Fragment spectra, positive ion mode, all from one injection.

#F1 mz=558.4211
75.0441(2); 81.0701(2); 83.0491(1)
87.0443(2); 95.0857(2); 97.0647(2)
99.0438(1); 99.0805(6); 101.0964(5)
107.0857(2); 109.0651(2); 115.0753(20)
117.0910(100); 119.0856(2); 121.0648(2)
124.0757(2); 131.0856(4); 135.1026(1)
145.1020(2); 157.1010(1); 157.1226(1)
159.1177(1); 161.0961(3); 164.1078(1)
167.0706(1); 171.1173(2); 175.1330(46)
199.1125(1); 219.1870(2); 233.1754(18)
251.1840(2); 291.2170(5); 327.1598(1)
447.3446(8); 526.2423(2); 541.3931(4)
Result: By mass alone: 117.0910 C6H13O2+, 115.0753 C6H11O2+, 101.0964 C6H13O+, 99.0805 C6H11O+. RT = 8.5 min

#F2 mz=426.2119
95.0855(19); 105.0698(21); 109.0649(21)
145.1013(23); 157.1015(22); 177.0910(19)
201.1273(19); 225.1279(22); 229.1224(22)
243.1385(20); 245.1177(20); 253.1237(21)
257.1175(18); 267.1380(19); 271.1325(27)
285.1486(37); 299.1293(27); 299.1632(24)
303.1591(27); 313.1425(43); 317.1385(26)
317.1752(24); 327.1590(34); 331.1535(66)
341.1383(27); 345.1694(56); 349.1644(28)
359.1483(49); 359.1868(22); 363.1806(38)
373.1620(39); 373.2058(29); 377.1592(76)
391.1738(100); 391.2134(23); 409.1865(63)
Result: By mass alone: 157.1015 C12H13+, 145.1013 C11H13+, 109.0649 C7H9O+, 105.0698 C8H9+, 95.0855 C7H11+. RT = 7.3 min

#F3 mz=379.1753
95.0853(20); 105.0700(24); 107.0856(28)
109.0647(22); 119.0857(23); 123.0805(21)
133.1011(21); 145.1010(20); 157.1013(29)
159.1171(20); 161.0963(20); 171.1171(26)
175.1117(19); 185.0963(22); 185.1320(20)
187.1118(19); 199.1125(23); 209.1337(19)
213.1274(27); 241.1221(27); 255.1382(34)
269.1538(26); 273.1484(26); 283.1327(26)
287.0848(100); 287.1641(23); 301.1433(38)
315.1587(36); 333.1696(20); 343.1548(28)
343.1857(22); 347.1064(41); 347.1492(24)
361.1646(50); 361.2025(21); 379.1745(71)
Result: By mass alone: 171.1171 C13H15+, 159.1171 C12H15+, 157.1013 C12H13+, 145.1010 C11H13+, 133.1011 C10H13+, 123.0805 C8H11O+, 119.0857 C9H11+, 109.0647 C7H9O+, 107.0856 C8H11+, 105.0700 C8H9+, 95.0853 C7H11+. RT = 7.2 min

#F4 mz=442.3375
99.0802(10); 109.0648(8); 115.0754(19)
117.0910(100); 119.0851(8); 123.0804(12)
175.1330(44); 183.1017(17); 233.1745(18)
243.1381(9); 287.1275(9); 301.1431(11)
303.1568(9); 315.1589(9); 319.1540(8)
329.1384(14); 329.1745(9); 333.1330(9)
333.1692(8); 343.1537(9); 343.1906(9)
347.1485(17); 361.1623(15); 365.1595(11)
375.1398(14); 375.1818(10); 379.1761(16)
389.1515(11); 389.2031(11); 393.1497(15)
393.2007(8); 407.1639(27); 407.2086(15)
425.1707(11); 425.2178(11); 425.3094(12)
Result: By mass alone: 123.0804 C8H11O+, 119.0851 C9H11+, 117.0910 C6H13O2+, 115.0754 C6H11O2+, 109.0648 C7H9O+, 99.0802 C6H11O+. RT = 7.1 min

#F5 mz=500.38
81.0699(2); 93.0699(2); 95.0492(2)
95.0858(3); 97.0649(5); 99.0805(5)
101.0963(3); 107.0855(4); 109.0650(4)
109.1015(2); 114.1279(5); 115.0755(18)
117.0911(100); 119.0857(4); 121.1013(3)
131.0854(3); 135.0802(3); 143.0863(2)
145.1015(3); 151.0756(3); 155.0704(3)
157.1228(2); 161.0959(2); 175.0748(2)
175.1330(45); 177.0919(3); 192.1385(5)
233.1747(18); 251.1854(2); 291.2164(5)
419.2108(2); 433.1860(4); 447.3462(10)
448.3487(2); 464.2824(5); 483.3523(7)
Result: By mass alone: 117.0911 C6H13O2+, 115.0755 C6H11O2+, 99.0805 C6H11O+, 97.0649 C6H9O+. RT = 7.8 min

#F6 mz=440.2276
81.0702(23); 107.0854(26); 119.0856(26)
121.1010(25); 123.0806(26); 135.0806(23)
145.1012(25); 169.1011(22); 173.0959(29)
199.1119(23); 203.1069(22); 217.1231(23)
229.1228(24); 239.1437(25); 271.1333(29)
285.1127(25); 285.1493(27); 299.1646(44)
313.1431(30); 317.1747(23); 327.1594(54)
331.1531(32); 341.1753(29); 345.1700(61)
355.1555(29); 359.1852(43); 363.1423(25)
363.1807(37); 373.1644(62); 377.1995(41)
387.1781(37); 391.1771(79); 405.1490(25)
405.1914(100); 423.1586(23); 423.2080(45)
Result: By mass alone: 169.1011 C13H13+, 145.1012 C11H13+, 135.0806 C9H11O+, 123.0806 C8H11O+, 121.1010 C9H13+, 119.0856 C9H11+, 107.0854 C8H11+, 81.0702 C6H9+. RT = 7.6 min

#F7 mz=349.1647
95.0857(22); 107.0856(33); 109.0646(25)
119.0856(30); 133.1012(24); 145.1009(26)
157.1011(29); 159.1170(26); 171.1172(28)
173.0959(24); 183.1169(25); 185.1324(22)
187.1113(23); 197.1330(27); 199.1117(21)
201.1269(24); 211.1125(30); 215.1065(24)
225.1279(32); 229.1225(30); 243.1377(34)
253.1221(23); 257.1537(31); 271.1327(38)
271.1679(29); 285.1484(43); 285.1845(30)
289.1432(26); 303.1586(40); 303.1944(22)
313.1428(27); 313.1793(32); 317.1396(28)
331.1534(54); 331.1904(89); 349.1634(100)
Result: By mass alone: 171.1172 C13H15+, 159.1170 C12H15+, 157.1011 C12H13+, 145.1009 C11H13+, 133.1012 C10H13+, 119.0856 C9H11+, 109.0646 C7H9O+, 107.0856 C8H11+, 95.0857 C7H11+. RT = 7.3 min

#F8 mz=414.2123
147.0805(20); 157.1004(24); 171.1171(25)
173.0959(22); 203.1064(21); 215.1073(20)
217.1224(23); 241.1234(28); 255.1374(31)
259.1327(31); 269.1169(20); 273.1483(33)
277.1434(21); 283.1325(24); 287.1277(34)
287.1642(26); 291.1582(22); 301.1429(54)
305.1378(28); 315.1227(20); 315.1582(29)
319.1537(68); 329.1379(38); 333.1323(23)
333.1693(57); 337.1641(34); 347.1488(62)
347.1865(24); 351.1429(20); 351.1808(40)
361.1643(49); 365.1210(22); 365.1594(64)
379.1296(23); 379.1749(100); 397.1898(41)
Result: By mass alone: 171.1171 C13H15+. RT = 7.2 min

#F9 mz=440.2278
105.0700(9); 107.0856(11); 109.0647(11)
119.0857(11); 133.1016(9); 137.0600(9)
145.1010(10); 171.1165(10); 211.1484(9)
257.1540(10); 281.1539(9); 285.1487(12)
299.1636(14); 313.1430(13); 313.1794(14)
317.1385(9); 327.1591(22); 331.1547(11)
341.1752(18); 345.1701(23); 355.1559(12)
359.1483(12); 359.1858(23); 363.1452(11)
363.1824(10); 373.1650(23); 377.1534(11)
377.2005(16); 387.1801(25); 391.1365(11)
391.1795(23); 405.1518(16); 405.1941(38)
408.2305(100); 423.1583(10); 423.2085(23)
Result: By mass alone: 171.1165 C13H15+, 145.1010 C11H13+, 137.0600 C8H9O2+, 133.1016 C10H13+, 119.0857 C9H11+, 109.0647 C7H9O+, 107.0856 C8H11+, 105.0700 C8H9+. RT = 7.2 min

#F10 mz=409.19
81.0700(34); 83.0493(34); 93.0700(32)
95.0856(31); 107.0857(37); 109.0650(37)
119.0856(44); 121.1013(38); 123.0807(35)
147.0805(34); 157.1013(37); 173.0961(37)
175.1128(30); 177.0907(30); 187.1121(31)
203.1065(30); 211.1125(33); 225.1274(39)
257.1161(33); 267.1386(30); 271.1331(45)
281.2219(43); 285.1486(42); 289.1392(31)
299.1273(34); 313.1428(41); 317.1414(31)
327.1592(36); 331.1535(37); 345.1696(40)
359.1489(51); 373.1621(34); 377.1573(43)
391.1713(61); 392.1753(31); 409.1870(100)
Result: Reads as calcium adduct ion (CaC17H36NO5Cl+). This scan alone may not settle the call. RT = 7.3 min

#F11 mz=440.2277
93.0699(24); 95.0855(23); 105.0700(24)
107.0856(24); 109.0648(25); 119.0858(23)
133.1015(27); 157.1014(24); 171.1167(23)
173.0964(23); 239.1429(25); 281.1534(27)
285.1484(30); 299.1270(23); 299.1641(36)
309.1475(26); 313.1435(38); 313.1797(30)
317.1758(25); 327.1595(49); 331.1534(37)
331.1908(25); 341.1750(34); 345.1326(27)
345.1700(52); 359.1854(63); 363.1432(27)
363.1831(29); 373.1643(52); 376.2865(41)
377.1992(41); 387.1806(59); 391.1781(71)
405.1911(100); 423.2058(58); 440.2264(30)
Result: By mass alone: 171.1167 C13H15+, 157.1014 C12H13+, 133.1015 C10H13+, 119.0858 C9H11+, 109.0648 C7H9O+, 107.0856 C8H11+, 105.0700 C8H9+, 95.0855 C7H11+, 93.0699 C7H9+. RT = 7.5 min

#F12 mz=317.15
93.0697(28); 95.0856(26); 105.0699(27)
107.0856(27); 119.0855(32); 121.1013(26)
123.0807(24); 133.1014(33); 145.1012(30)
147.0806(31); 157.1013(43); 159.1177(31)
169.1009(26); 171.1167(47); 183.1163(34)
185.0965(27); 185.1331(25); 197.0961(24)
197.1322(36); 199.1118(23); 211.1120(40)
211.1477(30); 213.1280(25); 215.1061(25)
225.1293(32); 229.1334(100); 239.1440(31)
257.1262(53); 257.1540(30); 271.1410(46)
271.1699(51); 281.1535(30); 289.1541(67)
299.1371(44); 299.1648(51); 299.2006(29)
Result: By mass alone: 171.1167 C13H15+, 169.1009 C13H13+, 157.1013 C12H13+, 145.1012 C11H13+, 133.1014 C10H13+, 123.0807 C8H11O+, 121.1013 C9H13+, 119.0855 C9H11+, 107.0856 C8H11+, 105.0699 C8H9+, 95.0856 C7H11+, 93.0697 C7H9+. RT = 7.4 min

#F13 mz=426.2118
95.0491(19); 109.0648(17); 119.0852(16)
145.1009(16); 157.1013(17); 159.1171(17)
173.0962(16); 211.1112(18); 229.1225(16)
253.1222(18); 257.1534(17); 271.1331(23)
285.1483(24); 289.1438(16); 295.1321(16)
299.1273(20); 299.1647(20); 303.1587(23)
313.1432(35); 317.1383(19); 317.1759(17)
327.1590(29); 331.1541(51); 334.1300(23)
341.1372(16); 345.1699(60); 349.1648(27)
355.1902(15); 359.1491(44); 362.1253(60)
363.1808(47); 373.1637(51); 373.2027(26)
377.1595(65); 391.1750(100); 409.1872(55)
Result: By mass alone: 159.1171 C12H15+, 157.1013 C12H13+, 145.1009 C11H13+, 119.0852 C9H11+, 109.0648 C7H9O+, 95.0491 C6H7O+. RT = 7.2 min

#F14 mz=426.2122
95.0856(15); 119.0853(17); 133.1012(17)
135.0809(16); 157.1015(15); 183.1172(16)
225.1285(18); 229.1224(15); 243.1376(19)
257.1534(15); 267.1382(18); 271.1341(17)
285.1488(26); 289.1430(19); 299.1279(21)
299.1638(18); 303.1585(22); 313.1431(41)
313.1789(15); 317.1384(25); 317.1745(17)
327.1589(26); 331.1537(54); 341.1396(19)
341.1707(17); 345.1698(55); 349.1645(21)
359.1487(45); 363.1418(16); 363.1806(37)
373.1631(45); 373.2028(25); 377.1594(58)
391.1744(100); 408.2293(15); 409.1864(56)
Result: By mass alone: 157.1015 C12H13+, 135.0809 C9H11O+, 133.1012 C10H13+, 119.0853 C9H11+, 95.0856 C7H11+. RT = 7.1 min

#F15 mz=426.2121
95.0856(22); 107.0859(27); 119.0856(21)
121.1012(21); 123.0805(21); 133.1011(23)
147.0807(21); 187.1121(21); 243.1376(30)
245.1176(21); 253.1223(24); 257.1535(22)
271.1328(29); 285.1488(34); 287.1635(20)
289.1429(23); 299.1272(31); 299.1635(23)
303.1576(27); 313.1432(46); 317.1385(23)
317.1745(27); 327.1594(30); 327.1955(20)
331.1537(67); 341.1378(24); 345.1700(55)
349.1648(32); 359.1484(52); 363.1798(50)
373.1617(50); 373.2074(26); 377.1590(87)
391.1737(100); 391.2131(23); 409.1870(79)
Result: By mass alone: 133.1011 C10H13+, 123.0805 C8H11O+, 121.1012 C9H13+, 119.0856 C9H11+, 107.0859 C8H11+, 95.0856 C7H11+. RT = 7.4 min

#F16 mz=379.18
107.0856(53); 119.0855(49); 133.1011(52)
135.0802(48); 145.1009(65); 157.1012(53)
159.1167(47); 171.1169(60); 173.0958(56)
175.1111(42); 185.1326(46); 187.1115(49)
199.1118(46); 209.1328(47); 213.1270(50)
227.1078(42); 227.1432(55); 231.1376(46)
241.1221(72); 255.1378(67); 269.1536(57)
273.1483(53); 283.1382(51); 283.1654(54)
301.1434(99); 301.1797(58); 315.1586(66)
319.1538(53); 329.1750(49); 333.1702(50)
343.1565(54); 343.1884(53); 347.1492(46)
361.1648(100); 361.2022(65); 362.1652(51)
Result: Reads as calcium adduct ion (CaC16H34NO4Cl+). RT = 7.4 min

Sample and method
Source given for the study: environmental samples
Instrument: Q Exactive
Sample: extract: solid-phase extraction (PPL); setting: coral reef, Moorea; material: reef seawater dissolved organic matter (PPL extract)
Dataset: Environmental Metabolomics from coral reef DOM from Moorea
